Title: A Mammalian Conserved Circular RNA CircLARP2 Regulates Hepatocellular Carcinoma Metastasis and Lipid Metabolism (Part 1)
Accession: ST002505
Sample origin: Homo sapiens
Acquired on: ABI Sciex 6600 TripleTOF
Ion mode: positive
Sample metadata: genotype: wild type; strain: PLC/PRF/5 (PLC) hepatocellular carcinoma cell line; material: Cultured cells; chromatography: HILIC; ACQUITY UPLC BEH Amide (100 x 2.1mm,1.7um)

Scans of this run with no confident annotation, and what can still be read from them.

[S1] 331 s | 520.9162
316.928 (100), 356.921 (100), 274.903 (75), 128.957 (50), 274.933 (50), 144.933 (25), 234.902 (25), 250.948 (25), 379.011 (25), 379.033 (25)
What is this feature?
Likely inorganic or metal-containing ion.

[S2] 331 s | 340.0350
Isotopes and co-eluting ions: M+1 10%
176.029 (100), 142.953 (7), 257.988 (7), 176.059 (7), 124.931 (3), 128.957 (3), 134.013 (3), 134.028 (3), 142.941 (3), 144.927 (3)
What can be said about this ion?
Formula candidates: C9H15N3O7PS+ 0.09.

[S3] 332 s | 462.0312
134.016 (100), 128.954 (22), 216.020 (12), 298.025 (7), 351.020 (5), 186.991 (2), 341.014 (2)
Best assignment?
Formula candidates: C11H18N3O13P2+ 0.08.

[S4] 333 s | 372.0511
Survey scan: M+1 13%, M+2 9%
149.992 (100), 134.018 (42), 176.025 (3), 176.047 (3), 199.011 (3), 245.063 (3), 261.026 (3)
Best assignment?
Formula candidates: C16H15NNaO6S+ 0.15.

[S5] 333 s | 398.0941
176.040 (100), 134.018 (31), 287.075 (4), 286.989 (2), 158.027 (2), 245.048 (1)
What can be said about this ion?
Formula candidates: C23H16N3O2S+ 0.13.

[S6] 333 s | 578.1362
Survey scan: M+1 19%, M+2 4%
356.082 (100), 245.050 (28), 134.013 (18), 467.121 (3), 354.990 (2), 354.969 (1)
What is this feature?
Formula candidates: C26H25N3NaO11+ 0.09.

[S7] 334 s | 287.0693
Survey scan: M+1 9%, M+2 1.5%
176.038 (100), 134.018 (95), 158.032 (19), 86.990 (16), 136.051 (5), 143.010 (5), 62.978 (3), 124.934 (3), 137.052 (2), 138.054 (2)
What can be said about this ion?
Formula candidates: C11H15N2O5S+ 0.36.

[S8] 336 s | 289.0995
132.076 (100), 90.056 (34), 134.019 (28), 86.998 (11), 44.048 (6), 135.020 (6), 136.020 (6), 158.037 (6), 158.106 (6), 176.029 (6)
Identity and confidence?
Small ions: 90.056 C3H8NO2+, 44.048 C2H6N+.

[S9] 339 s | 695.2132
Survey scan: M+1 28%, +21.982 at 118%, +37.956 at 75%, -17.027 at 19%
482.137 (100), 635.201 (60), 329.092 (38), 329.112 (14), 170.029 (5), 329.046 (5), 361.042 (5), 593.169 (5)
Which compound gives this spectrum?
Formula candidates: C25H44O20P+ 0.40.

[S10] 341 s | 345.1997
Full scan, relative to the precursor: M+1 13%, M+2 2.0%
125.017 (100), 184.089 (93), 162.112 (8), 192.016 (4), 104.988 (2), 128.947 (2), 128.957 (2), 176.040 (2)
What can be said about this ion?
Composition C14H30N2NaO6+; not identified further. This ion alone may not settle the call. Some main peaks are unassigned, so the spectrum may be mixed.

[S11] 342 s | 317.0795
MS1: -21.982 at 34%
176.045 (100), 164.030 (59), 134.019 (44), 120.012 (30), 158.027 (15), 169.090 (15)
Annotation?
Not annotated.

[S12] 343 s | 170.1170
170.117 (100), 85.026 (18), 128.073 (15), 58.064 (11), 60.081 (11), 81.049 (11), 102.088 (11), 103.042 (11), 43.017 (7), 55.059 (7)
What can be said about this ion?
Tentative composition C9H16NO2+. The spectrum may be mixed.

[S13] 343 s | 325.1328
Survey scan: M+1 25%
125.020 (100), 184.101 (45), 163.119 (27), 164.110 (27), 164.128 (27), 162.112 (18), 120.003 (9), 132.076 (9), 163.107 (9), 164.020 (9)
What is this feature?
Formula candidates: C14H21N4O3S+ 0.12.

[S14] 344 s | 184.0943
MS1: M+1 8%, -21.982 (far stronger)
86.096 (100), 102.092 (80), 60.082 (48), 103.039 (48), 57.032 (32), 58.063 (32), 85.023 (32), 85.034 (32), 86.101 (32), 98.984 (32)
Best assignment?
Composition C7H15NNaO3+; not identified further. This ion alone may not settle the call.

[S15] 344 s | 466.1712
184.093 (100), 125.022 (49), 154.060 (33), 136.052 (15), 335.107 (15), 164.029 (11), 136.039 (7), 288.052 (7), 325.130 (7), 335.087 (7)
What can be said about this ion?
Unknown.

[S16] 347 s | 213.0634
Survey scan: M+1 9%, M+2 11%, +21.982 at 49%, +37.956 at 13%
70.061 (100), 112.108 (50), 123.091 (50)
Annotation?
Tentative composition C7H14KN2O3+. This ion alone may not settle the call.

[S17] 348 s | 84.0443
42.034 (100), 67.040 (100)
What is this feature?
Tentative composition C4H6NO+. Possibly formed in the source. The spectrum may be mixed.
Peak formulas, by exact mass: 42.034: C2H4N+ (loss of C2H2O)

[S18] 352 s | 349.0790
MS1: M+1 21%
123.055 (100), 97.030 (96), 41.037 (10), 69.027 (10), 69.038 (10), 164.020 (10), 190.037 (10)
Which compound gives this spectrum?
Tentative composition C12H18N2O8P+.
Peak formulas, by exact mass: 41.037: C3H5+; 97.030: C5H5O2+; 123.055: C6H7N2O+
Possible structures for C12H18N2O8P [M]+ (probability): COP(=O)(O)OCC1OC([n+]2cccc(C(N)=O)c2)C(O)C1O 22%; something else 78%

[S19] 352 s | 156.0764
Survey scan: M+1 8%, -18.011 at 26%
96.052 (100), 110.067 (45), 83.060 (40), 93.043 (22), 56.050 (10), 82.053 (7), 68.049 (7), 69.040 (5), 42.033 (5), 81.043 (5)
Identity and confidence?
Likely formula C6H9N3O2 ([M+H]+, ion C6H10N3O2+).

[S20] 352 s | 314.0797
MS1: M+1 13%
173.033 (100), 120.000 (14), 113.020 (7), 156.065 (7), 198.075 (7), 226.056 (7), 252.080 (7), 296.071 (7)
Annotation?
Formula candidates: C12H16N3O5S+ 0.69. Top candidate: [M+H]+ of C12H15N3O5S. Under C12H16N3O5S+: peaks explained: 296.071 C12H14N3O4S+, 252.080 C11H14N3O2S+, 198.075 C9H12NO4+, 156.065 C7H10NO3+.

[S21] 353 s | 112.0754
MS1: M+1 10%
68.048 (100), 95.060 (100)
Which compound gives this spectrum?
Tentative composition C6H10NO+. This scan alone may not settle the call. Some main peaks are unassigned, so the spectrum may be mixed.

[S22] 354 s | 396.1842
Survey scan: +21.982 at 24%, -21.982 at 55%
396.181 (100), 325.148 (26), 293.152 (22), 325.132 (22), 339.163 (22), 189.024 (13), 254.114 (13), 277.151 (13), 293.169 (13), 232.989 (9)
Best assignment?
Unassigned.

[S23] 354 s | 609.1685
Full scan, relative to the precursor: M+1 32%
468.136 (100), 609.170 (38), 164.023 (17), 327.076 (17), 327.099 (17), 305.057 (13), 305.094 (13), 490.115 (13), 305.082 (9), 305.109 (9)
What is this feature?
Formula candidates: C28H30N2NaO12+ 0.13.

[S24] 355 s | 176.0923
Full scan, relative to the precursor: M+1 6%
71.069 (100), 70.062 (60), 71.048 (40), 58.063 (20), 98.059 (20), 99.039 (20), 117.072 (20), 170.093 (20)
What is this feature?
Tentative composition C7H14NO4+. This scan alone may not settle the call.

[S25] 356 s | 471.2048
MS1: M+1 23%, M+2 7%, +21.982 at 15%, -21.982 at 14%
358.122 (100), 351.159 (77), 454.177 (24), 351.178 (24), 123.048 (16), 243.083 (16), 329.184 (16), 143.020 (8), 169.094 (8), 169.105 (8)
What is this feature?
Mass differences fit NH3 to 454.177. Formula candidates: C24H31N4O4S+ 0.53. Top candidate: [M+H]+ of C24H30N4O4S. Under C24H31N4O4S+: peaks explained: 454.177 C24H28N3O4S+, 358.122 C18H20N3O3S+, 329.184 C19H25N2O3+, 243.083 C15H15OS+, 169.105 C10H17S+, 123.048 C4H11O2S+.

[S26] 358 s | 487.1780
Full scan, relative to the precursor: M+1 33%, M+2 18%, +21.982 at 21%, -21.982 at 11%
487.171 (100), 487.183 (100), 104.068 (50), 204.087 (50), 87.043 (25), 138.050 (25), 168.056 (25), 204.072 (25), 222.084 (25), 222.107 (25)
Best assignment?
Tentative composition C14H37N2O12P2+. This ion alone may not settle the call.
Peak formulas, by exact mass: 87.043: C4H7O2+; 204.087: C8H14NO5+; 487.183: C14H37N2O12P2+ (precursor)

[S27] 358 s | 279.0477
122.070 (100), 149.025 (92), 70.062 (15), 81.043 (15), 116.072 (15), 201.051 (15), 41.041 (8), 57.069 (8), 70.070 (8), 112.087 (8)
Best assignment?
Small ions: 57.069 C4H9+.

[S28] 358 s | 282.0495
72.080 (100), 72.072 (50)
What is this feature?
Likely formula C7H18NO6P ([M+K]+, ion C7H18KNO6P+). This ion alone may not settle the call. The spectrum may be mixed.
Peak formulas, by exact mass: 72.080: C4H10N+

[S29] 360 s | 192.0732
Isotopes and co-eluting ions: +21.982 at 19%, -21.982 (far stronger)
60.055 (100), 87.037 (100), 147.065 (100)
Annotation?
Tentative composition C7H11N3NaO2+. This ion alone may not settle the call.

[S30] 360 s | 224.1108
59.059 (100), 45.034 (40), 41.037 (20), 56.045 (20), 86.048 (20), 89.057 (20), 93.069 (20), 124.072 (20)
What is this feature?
Small ions: 59.059 C2H7N2+, 45.034 C2H5O+, 41.037 C3H5+.

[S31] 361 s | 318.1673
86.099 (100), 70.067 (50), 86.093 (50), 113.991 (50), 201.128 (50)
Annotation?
Composition C13H24N3O6+; not identified further. This scan alone may not settle the call. Some main peaks are unassigned, so the spectrum may be mixed.

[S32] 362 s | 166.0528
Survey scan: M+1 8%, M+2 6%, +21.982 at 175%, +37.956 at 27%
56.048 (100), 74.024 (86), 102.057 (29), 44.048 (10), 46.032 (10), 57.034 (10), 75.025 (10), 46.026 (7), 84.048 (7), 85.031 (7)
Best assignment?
Composition C5H12NO3S+; not identified further. This scan alone may not settle the call.

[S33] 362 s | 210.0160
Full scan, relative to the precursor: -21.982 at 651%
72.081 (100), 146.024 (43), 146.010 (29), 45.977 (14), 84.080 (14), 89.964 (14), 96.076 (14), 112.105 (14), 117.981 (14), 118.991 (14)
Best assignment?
Unassigned.

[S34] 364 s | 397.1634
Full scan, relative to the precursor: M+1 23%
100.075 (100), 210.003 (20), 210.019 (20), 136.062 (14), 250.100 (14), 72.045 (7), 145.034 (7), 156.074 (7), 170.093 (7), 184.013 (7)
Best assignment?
[M]+ of C16H25N6O4S, probably CC(=O)NCCC[S+](C)CC1OC(n2cnc3c(N)ncnc32)C(O)C1O. This scan alone may not settle the call.
Peak formulas, by exact mass: 72.045: C3H6NO+; 100.075: C5H10NO+ from *CCCNC(C)=O; 136.062: C5H6N5+ protonated adenine; 250.100: C12H16N3OS+
Possible structures for C16H25N6O4S [M]+ (probability): CC(=O)NCCC[S+](C)CC1OC(n2cnc3c(N)ncnc32)C(O)C1O 72%; something else 28%
